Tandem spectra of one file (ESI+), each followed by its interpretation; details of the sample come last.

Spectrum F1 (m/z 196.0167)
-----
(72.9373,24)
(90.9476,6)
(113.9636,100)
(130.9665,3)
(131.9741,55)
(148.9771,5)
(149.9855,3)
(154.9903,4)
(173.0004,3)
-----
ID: Reads as inorganic or metal-containing ion. Confidence 0.80. Retention time: 525 s.

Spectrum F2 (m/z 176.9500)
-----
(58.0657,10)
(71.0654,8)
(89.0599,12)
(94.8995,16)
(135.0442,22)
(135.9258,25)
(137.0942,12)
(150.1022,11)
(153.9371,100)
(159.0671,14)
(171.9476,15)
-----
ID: Reads as inorganic or metal-containing ion. Confidence 0.80. Retention time: 527 s.

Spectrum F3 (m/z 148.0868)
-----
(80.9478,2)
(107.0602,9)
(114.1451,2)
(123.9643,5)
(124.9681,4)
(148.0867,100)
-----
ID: Composition C8H10N3+; not identified further. Retention time: 552 s.

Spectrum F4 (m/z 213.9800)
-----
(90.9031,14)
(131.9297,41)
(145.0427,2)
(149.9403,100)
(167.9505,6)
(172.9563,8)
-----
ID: Reads as inorganic or metal-containing ion. Confidence 0.80. Retention time: 530 s.

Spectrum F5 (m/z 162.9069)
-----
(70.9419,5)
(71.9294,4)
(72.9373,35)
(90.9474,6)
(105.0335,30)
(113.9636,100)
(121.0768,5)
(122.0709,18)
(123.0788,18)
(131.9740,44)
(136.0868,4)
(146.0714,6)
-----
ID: Reads as inorganic or metal-containing ion. Confidence 0.80. Retention time: 536 s.

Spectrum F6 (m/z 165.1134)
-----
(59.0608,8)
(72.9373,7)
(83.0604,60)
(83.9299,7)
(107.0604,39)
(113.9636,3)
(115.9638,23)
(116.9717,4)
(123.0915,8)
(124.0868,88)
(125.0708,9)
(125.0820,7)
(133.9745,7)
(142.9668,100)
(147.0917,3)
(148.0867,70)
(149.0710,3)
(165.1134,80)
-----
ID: Tentative composition C8H13N4+. Confidence 0.80. Retention time: 526 s.
Annotated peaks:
59.0608 = C2H7N2+
83.0604 = C4H7N2+ (C4H6N2 lost)
107.0604 = C6H7N2+ (C2H6N2 lost)
123.0915 = C7H11N2+ (CH2N2 lost)
124.0868 = C6H10N3+ (C2H3N lost)
125.0820 = C5H9N4+ (C3H4 lost)
148.0867 = C8H10N3+ (NH3 lost)
165.1134 = precursor

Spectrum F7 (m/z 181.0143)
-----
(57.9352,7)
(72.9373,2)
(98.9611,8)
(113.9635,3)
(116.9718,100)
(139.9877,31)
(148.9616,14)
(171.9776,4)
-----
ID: Reads as inorganic or metal-containing ion. Confidence 0.80. Retention time: 525 s.

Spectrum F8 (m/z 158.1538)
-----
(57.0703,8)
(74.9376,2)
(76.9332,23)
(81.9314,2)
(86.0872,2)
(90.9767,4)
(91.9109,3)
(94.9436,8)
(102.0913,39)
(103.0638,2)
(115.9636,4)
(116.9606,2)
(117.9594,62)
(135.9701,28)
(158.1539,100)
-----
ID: Ion C9H20NO+, likely [M+H]+ of C9H19NO; structure open. Retention time: 530 s.

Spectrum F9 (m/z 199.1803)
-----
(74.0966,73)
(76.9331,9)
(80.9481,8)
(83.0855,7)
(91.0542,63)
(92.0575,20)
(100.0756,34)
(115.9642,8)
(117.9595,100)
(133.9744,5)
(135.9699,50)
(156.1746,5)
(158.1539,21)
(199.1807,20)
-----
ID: Ion C11H23N2O+, likely [M+H]+ of C11H22N2O; structure open. Class: Organic carbonic acids and derivatives. Confidence 0.95. Retention time: 524 s.
Structure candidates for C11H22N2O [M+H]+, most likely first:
3-cyclohexyl-1,1-diethylurea, CCN(CC)C(=O)NC1CCCCC1: 0.38
other: 0.62
Annotated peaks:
74.0966 = C4H12N+
83.0855 = C6H11+
91.0542 = C7H7+
100.0756 = C5H10NO+ (C6H13N lost)
156.1746 = C10H22N+ (HNCO lost)
158.1539 = C9H20NO+ (C2H3N lost)
199.1807 = precursor

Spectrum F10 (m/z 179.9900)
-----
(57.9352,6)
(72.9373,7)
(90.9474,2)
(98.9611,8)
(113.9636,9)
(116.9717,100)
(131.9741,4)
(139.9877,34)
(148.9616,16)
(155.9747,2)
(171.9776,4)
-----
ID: Reads as inorganic or metal-containing ion. Confidence 0.80. Retention time: 545 s.

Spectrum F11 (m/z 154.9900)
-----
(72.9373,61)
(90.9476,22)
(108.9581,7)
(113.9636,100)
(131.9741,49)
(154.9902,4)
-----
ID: Reads as inorganic or metal-containing ion. Confidence 0.80. Retention time: 544 s.

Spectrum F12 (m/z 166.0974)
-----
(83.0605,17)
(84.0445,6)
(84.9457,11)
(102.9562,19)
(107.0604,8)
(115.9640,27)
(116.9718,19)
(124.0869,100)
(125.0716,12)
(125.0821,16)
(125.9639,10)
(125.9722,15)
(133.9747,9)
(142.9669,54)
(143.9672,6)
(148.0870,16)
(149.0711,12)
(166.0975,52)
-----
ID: Ion C8H12N3O+, likely [M+H]+ of C8H11N3O; structure open. Retention time: 547 s.

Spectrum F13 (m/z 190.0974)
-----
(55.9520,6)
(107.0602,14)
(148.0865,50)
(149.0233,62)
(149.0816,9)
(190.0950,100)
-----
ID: Neutral losses: C2H2O to 148.0865. Low-mass fragments fit 148.0865 C8H10N3+, 107.0602 C6H7N2+. Formula: undetermined. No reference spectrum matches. Retention time: 524 s.

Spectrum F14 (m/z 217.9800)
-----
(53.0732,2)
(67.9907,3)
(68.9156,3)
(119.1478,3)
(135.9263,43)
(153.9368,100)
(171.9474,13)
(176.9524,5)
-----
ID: Reads as inorganic or metal-containing ion. Confidence 0.80. Retention time: 552 s.

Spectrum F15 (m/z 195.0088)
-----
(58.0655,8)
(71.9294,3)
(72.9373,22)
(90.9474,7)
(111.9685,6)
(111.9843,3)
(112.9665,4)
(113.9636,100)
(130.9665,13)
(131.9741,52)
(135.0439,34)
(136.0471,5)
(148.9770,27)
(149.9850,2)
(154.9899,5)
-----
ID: Reads as inorganic or metal-containing ion. Confidence 0.80. Retention time: 537 s.

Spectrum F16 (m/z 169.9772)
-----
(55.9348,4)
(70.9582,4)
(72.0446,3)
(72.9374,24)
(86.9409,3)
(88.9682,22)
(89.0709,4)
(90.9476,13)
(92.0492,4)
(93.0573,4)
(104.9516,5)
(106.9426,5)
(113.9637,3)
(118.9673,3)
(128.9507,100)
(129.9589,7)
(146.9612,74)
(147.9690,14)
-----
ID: Reads as inorganic or metal-containing ion. Confidence 0.80. Retention time: 552 s.

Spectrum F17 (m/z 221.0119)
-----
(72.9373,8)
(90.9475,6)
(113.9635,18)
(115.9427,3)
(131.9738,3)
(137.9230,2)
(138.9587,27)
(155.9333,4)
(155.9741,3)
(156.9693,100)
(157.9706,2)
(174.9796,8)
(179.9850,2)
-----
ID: Reads as inorganic or metal-containing ion. Confidence 0.80. Retention time: 545 s.

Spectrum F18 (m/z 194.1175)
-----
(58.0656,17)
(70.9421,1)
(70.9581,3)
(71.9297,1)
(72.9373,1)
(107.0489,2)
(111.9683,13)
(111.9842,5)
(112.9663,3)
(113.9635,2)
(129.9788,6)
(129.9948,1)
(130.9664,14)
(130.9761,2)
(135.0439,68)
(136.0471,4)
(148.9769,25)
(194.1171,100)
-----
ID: Tentatively (4-carboxyphenyl)methyl-trimethylazanium, C[N+](C)(C)Cc1ccc(C(=O)O)cc1 (C11H16NO2, [M]+). Confidence 0.52. Retention time: 536 s.
Structure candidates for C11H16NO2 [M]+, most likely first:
(4-carboxyphenyl)methyl-trimethylazanium, C[N+](C)(C)Cc1ccc(C(=O)O)cc1: 0.52
other: 0.48
Annotated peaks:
58.0656 = C3H8N+
135.0439 = C8H7O2+ (C3H9N lost)
194.1171 = precursor

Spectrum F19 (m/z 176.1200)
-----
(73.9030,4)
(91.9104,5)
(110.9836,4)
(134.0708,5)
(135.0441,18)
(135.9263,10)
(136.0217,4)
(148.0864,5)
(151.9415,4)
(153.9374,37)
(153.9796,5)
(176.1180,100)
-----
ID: Reads as inorganic or metal-containing ion. A better scan would help confirm this. Confidence 0.78. Retention time: 532 s.

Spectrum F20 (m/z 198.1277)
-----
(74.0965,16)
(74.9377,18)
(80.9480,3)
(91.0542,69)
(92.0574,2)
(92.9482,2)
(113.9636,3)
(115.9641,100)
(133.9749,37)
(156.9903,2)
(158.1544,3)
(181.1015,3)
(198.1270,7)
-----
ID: Composition C14H16N+; not identified further. Much of the strong signal is not assigned to this ion. Retention time: 525 s.

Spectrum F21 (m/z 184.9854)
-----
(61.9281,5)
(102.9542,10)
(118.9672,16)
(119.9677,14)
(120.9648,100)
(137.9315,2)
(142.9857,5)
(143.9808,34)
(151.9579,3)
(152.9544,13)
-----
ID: Reads as inorganic or metal-containing ion. Confidence 0.80. Retention time: 534 s.

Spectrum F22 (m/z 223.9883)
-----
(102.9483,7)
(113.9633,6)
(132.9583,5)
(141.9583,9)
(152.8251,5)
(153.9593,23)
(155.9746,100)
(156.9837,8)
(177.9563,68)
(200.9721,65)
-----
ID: Reads as inorganic or metal-containing ion. Confidence 0.80. Retention time: 541 s.

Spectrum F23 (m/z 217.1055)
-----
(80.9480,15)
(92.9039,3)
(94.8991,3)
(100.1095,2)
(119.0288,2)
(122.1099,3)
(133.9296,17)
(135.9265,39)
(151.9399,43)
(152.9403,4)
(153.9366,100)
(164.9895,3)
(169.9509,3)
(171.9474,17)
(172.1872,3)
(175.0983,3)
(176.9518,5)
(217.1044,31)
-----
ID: Reads as inorganic or metal-containing ion. Confidence 0.80. Retention time: 536 s.

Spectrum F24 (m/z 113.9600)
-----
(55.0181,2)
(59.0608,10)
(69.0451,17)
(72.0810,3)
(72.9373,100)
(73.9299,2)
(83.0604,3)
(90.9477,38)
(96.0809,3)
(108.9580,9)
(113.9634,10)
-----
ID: Reads as inorganic or metal-containing ion. Confidence 0.80. Retention time: 541 s.

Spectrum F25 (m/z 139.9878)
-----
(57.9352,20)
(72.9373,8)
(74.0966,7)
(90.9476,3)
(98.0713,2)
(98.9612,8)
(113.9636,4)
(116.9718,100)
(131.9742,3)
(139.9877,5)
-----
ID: Probably not a sample metabolite as such: nickel adduct ion, NiC4H6N2+. Confidence 0.60. Retention time: 528 s.

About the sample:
Organism: Homo sapiens
MS platform: Q Exactive
Clinical group: sleep deprivation
Extract: methanol-water (4:1)
Material: blood plasma
Sampling clock time: 23:15
Method: C18 positive mode Q Exactive
Time: Visit2
Data set: ONR Primary - Human-Plasma
Tags: GNPS, metabolomics, sleep, humans
Accession: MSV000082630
